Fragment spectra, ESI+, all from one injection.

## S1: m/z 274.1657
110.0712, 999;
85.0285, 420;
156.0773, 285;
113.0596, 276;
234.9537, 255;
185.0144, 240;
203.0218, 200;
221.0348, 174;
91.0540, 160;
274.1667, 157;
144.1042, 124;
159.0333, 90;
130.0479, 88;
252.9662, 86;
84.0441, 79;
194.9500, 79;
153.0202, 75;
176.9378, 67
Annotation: Composition C13H24NO5+; not identified further. This scan alone may not settle the call. RT 0.8 min.

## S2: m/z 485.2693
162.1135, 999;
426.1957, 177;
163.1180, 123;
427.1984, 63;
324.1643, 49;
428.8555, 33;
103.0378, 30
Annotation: Mass differences fit C3H9N to 426.1957. Low-mass fragments fit 162.1135 C7H16NO3+. RT 5.3 min.

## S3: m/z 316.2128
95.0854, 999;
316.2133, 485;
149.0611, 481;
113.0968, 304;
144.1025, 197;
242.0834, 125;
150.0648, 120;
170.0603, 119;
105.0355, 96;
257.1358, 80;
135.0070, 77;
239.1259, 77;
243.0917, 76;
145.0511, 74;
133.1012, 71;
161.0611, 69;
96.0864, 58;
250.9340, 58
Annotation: Likely formula C16H29NO5 ([M+H]+, ion C16H30NO5+). This scan alone may not settle the call. Confidence 0.84. RT 3.4 min.
Assigned peaks: m/z 316.2133 C16H30NO5+ precursor | m/z 144.1025 C7H14NO2+ | m/z 133.1012 C10H13+ | m/z 113.0968 C7H13O+ | m/z 95.0854 C7H11+

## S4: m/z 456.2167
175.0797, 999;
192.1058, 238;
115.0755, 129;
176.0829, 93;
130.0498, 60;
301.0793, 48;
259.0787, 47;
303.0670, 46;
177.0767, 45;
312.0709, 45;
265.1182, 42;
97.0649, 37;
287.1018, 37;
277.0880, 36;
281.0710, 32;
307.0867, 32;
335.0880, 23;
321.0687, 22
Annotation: Low-mass fragments fit 130.0498 C5H8NO3+, 115.0755 C6H11O2+. RT 2.0 min.

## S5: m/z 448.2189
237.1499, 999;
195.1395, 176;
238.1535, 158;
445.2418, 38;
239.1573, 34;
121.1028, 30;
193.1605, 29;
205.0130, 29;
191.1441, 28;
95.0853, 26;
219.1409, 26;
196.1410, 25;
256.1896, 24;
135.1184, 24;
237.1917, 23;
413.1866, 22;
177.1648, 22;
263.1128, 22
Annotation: Tentative composition C20H34NO10+. This scan alone may not settle the call. Confidence 0.89. RT 4.6 min.
Assigned peaks: m/z 237.1499 C14H21O3+

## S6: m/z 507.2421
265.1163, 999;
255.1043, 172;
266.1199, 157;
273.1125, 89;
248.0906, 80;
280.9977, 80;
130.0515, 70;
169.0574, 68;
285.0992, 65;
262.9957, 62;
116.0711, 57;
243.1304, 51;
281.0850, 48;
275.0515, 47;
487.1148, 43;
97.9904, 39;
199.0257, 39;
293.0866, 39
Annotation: Tentative composition C22H36N4NaO8+. Likely class: Carboxylic acids and derivatives. Confidence 0.80. RT 2.3 min.
Assigned peaks: m/z 281.0850 C9H14N4NaO5+ | m/z 275.0515 C9H11N2O8+ | m/z 265.1163 C11H18N2NaO4+ | m/z 255.1043 C19H13N+• | m/z 248.0906 C11H15NNaO4+ | m/z 243.1304 C6H19N4O6+ | m/z 116.0711 C5H10NO2+

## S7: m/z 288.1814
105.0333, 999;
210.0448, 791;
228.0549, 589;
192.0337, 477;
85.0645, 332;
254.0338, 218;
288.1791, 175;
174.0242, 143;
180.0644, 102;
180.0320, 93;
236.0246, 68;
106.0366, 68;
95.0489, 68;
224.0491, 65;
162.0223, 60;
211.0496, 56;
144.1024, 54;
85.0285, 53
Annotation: Low-mass fragments fit 144.1024 C7H14NO2+, 85.0285 C4H5O2+. RT 1.5 min.

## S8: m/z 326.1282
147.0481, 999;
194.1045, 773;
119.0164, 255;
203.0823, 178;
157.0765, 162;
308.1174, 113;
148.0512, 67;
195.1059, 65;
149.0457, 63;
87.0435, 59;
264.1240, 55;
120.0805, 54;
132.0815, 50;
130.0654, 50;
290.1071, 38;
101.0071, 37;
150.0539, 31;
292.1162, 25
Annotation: Likely formula C12H23NO7S ([M+H]+, ion C12H24NO7S+). This scan alone may not settle the call. Confidence 0.80. RT 0.5 min.
Assigned peaks: m/z 308.1174 C12H22NO6S+ | m/z 149.0457 C5H9O5+ | m/z 147.0481 C6H11O2S+ | m/z 132.0815 C9H10N+ | m/z 130.0654 C9H8N+ | m/z 120.0805 C8H10N+ | m/z 119.0164 C4H7O2S+ | m/z 87.0435 C4H7O2+

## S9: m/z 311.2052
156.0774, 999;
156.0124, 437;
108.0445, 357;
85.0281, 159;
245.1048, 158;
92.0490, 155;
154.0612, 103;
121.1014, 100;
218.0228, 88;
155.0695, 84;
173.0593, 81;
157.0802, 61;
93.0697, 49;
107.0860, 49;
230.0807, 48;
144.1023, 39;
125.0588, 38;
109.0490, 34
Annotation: Composition C17H28NO4+; not identified further. Likely class: Fatty Acyls. The selected precursor is its M+1 isotope peak. Confidence 0.97. RT 3.8 min.

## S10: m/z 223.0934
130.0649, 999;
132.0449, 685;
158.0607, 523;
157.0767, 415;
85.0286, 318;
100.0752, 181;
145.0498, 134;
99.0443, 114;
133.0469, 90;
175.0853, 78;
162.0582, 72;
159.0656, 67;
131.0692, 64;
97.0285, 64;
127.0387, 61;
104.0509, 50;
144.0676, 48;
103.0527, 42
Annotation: Composition C7H15N2O6+; not identified further. This scan alone may not settle the call. Much of the strong signal is not assigned to this ion. RT 0.4 min.

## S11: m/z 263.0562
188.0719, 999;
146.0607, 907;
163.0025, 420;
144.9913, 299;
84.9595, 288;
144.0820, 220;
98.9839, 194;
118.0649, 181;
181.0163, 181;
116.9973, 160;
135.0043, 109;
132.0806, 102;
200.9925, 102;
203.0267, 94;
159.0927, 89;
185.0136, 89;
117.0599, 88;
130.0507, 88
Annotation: Mass differences fit C6H10O4 to 116.9973. Low-mass fragments fit 132.0806 C9H10N+, 130.0507 C5H8NO3+, 118.0649 C8H8N+. RT 0.8 min.

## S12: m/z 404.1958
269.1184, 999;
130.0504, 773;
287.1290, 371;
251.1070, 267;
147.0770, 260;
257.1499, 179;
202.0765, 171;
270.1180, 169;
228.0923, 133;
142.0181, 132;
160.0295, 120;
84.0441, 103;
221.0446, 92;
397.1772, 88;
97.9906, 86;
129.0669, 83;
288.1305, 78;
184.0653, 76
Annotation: Low-mass fragments fit 147.0770 C5H11N2O3+, 130.0504 C5H8NO3+, 84.0441 C4H6NO+. RT 3.0 min.

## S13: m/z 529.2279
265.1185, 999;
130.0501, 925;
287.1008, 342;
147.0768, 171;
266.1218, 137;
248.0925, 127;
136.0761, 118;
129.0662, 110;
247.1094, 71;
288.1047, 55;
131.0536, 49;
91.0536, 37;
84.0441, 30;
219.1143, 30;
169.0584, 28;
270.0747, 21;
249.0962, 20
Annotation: Tentative composition C26H33N4O8+. Confidence 0.80. RT 1.8 min.
Assigned peaks: m/z 287.1008 C12H17NO7+• | m/z 265.1185 C13H17N2O4+ | m/z 248.0925 C13H14NO4+ | m/z 147.0768 C5H11N2O3+ | m/z 136.0761 C8H10NO+ | m/z 130.0501 C5H8NO3+ | m/z 129.0662 C5H9N2O2+

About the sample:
Organism or sample type: Homo sapiens
Acquired on: impact
Method: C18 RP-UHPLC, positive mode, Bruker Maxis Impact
Material: Urine
Clinical group: type 1 diabetes
Project: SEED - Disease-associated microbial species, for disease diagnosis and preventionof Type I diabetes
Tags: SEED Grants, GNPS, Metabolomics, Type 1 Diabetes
